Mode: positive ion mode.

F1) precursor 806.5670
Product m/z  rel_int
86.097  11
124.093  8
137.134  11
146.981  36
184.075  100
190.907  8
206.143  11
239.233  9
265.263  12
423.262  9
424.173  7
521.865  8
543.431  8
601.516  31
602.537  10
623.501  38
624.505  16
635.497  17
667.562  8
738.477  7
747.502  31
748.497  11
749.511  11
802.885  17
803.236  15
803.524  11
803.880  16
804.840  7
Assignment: C46H81NO8P+; most likely C46H80NO8P as [M+H]+. No structure assigned. (p = 0.74). Retention 12.5 min.
Annotated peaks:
- 86.097: C5H12N+
- 137.134: C10H17+
- 184.075: C12H10NO+
- 747.502: C43H72O8P+ (C3H9N lost)
- 748.497: C42H71NO8P+ (C4H10 lost)
- 749.511: C43H74O8P+ (C3H7N lost)

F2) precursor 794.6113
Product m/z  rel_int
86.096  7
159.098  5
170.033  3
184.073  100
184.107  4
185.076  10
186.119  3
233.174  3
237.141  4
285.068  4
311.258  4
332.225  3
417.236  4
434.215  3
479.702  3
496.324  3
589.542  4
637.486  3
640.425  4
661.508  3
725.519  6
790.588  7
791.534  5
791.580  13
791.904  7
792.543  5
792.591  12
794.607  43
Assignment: Probably PC O-38:5, C46H84NO7P, as [M+H]+. (p = 0.74). Retention 13.1 min.
Annotated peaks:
- 86.096: C5H12N+
- 184.073: C5H15NO4P+
- 311.258: C19H35O3+
- 794.607: C46H85NO7P+ (precursor)

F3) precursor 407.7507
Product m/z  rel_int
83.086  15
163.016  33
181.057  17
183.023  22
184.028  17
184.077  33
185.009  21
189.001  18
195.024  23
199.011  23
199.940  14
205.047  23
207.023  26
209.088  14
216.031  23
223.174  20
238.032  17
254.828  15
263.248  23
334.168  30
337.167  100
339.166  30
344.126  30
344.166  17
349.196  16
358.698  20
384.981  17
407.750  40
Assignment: No confident match or formula. Retention 11.8 min.

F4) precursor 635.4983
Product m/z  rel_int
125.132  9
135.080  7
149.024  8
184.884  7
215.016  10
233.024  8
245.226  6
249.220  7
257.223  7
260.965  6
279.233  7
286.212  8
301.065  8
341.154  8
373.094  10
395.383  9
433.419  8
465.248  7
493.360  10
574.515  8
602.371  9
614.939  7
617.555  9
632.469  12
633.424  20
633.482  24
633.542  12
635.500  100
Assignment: Best ion formula, uncertain: C40H68NaO4+. Another ion of the same compound would help confirm this. Retention 13.1 min.

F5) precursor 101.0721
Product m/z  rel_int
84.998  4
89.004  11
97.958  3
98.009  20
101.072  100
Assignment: Best ion formula, uncertain: C4H9N2O+. Retention 12.8 min.

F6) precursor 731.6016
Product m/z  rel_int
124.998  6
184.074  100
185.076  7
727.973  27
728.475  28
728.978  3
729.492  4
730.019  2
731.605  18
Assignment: Best ion formula, uncertain: C41H84N2O6P+. A better scan would help confirm this. (p = 0.89). Retention 12.2 min.
Annotated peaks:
- 124.998: C4HN2O3+
- 731.605: C41H84N2O6P+ (precursor)

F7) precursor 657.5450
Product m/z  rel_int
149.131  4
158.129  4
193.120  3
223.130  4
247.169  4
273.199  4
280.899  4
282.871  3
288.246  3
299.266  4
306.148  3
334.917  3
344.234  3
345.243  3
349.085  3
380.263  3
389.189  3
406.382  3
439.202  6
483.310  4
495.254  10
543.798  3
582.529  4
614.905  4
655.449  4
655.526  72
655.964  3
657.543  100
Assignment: Best ion formula, uncertain: C40H74NaO5+. A better scan would help confirm this. Retention 11.8 min.

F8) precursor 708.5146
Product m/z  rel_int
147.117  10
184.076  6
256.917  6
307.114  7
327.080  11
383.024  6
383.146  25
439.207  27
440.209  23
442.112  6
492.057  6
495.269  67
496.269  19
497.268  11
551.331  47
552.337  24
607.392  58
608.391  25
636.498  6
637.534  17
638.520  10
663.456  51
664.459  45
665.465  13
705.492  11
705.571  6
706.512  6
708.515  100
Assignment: Neutral losses: C2H7N to 663.456. Retention 13.9 min.

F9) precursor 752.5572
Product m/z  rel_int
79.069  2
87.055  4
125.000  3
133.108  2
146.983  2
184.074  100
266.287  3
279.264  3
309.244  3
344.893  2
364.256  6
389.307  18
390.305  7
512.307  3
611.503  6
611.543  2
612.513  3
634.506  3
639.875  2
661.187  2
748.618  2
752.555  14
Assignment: C43H79NO7P+; most likely C43H78NO7P as [M+H]+. No structure assigned. (p = 0.74). Retention 12.0 min.
Annotated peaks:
- 389.307: C25H41O3+
- 752.555: C43H79NO7P+ (precursor)

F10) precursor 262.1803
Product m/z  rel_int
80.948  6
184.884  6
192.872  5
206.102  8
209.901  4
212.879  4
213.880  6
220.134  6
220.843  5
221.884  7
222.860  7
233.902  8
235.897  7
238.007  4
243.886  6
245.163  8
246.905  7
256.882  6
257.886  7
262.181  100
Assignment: Best ion formula, uncertain: C16H24NO2+. A better scan would help confirm this. Retention 12.4 min.

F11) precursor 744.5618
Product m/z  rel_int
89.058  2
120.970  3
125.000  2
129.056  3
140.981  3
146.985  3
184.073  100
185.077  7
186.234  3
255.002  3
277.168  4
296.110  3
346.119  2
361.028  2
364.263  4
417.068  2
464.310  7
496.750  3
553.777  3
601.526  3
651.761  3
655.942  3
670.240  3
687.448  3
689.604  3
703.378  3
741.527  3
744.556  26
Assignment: C41H79NO8P+; most likely C41H78NO8P as [M+H]+. No structure assigned. Class: Glycerophospholipids. A better scan would help confirm this. (p = 0.80). Retention 10.2 min.
Annotated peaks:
- 184.073: C5H15NO4P+
- 464.310: C23H47NO6P+
- 744.556: C41H79NO8P+ (precursor)

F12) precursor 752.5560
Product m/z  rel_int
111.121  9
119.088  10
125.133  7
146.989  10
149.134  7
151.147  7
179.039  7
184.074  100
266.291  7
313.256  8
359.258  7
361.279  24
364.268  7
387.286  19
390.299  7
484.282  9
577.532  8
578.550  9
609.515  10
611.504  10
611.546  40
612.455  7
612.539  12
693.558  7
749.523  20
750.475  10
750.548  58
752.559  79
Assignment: Best ion formula, uncertain: C43H79NO7P+. (p = 0.57). Retention 10.4 min.
Annotated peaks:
- 125.133: C9H17+
- 149.134: C11H17+
- 151.147: C11H19+
- 359.258: C23H35O3+
- 387.286: C25H39O3+
- 390.299: C24H40NO3+
- 484.282: C25H43NO6P+
- 578.550: C37H72NO3+
- 693.558: C42H78O5P+ (CHNO2 lost)
- 752.559: C43H79NO7P+ (precursor)

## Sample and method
Mass spectrometer: maXis
This injection: run type: blank
Study: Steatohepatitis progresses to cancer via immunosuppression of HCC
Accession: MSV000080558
